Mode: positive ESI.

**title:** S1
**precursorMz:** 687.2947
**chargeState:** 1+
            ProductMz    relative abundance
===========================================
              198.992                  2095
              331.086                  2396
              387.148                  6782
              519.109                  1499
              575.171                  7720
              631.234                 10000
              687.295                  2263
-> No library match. Candidate ion formulas, none certain: C27H53NaO16P+, score 0.29; C40H45N2NaO5P+, score 0.17. Mass differences fit C4H8 to 631.234. Observed at 9.5 min.

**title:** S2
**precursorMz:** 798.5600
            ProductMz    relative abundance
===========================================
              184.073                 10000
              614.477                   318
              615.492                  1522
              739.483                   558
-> Tentatively the lipid PC 36:4;O (C44H80NO9P, [M+H]+). A better scan would help confirm this. Estimated probability 0.63. Observed at 14.4 min.

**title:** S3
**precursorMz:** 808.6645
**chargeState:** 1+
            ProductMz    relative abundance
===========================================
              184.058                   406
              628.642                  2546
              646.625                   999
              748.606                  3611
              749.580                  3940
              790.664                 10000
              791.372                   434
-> Tentative composition C48H90NO8+. Observed at 22.6 min.

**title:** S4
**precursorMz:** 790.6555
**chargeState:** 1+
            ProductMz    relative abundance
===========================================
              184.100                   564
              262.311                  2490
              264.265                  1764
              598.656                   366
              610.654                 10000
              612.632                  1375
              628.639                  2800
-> Composition C48H88NO7+; not identified further. A better scan would help confirm this. Observed at 22.6 min.

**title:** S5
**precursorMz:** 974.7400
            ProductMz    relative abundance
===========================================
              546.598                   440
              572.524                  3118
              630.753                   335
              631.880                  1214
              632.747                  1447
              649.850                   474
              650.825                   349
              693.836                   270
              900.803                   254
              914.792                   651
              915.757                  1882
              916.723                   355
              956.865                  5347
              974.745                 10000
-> Tentative composition C54H102NO13+. The selected precursor is its M+2 isotope peak. Observed at 23.1 min.

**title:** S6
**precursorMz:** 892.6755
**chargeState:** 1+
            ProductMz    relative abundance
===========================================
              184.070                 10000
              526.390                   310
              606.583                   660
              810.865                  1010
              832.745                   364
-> Composition C52H95NO8P+; not identified further. Observed at 23.3 min.

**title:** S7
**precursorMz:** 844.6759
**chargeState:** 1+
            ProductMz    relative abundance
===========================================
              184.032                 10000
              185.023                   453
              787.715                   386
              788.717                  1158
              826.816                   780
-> Tentative composition C48H95NO8P+. Observed at 24.2 min.

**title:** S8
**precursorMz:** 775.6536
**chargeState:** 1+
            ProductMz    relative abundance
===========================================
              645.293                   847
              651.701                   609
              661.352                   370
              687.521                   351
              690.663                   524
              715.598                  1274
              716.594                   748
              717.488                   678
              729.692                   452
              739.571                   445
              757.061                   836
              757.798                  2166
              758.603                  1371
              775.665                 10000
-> Composition C47H87N2O6+; not identified further. This ion alone may not settle the call. Observed at 24.9 min.

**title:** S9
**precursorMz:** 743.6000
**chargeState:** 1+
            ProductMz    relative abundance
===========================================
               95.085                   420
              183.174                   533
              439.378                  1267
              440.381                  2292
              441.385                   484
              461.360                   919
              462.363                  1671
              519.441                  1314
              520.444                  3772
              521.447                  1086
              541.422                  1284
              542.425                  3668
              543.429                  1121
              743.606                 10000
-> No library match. No confident formula. Low-mass fragments fit 95.085 C7H11+. Observed at 25.4 min.

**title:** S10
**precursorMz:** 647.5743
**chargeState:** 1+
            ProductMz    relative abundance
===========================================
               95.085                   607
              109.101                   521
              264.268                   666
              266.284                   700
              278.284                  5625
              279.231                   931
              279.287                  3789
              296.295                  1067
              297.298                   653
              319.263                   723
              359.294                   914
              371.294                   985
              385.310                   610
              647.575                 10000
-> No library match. No confident formula. Low-mass fragments fit 109.101 C8H13+, 95.085 C7H11+. Observed at 25.5 min.

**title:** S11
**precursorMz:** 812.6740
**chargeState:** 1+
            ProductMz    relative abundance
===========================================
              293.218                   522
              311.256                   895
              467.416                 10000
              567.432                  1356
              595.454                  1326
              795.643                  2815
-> Composition C51H90NO6+; not identified further. Observed at 25.7 min.

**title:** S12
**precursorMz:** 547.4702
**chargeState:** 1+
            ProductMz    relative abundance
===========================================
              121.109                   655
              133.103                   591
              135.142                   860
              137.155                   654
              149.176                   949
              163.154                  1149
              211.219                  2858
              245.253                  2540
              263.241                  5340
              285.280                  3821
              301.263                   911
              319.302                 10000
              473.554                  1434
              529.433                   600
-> Composition C35H63O4+; not identified further. A better scan would help confirm this. Observed at 26.1 min.

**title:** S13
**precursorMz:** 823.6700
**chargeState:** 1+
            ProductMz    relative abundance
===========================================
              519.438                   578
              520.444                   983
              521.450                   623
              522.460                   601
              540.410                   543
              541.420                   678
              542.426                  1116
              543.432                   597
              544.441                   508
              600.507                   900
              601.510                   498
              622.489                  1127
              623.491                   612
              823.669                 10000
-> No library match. No confident formula. Observed at 26.3 min.

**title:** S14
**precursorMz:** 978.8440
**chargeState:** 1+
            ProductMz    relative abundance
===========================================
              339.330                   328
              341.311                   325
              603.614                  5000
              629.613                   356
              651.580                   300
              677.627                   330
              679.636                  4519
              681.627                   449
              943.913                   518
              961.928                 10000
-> Tentative composition C63H112NO6+. Much of the strong signal is not assigned to this ion. Observed at 28.1 min.

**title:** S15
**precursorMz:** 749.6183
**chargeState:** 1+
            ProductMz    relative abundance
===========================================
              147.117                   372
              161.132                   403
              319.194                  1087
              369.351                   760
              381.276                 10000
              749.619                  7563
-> Probably CE 24:5, C51H82O2, as [M+Na]+. Estimated probability 0.75. Observed at 29.0 min.

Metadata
Source: Homo sapiens
Mass spectrometer: LTQ Velos ETD
Method: LC-MS/MS lipidomics positive mode
Clinical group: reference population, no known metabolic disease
Material: blood plasma
Dataset: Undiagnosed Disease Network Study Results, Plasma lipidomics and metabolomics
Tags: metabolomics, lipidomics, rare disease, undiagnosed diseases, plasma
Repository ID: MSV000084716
